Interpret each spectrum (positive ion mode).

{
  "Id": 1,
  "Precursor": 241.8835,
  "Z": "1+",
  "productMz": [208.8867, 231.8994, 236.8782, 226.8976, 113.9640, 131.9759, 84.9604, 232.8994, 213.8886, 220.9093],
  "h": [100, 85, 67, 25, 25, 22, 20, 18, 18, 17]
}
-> Reads as inorganic or metal-containing ion. Retention 473 s.

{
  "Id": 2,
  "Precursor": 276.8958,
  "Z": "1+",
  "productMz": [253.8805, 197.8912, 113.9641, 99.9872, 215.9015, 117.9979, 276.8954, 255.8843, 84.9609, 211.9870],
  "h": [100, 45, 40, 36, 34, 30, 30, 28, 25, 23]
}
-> Reads as inorganic or metal-containing ion. Retention 475 s.

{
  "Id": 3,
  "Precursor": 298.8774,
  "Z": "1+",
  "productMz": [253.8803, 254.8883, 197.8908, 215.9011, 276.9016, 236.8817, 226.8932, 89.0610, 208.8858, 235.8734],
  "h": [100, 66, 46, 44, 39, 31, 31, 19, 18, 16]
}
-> Reads as inorganic or metal-containing ion. Retention 475 s.

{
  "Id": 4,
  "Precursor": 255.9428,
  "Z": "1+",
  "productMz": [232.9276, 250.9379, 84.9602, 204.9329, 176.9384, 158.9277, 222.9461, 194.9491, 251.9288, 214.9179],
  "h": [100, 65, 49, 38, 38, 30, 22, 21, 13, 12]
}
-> Reads as inorganic or metal-containing ion. Retention 474 s.

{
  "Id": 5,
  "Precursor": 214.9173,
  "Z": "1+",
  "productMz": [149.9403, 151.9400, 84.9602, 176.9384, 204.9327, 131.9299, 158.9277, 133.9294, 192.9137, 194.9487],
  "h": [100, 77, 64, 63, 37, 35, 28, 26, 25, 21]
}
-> Reads as inorganic or metal-containing ion. Retention 474 s.

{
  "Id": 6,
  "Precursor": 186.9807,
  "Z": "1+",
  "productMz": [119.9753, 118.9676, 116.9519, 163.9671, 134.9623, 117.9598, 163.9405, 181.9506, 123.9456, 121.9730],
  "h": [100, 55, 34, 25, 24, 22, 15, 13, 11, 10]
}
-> Reads as inorganic or metal-containing ion. Retention 473 s.

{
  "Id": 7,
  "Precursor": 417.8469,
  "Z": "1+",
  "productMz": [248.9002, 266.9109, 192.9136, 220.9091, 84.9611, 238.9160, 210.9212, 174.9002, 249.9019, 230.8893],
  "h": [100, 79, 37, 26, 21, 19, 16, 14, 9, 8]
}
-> Reads as inorganic or metal-containing ion. Retention 473 s.

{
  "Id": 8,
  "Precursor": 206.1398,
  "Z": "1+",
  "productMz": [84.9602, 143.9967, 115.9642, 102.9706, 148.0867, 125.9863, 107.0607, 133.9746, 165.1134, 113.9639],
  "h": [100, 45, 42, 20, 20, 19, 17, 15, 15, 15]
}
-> The ion is C10H16N5+. Another ion of the same compound would help confirm this. Much of the strong signal is not assigned to this ion. Retention 473 s.

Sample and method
Organism: Homo sapiens
MS platform: Q Exactive
Study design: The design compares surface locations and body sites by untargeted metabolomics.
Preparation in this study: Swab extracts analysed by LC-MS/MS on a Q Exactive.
Material: skin swab
Area: right
Study: MS Human habitat Group 3
Keywords: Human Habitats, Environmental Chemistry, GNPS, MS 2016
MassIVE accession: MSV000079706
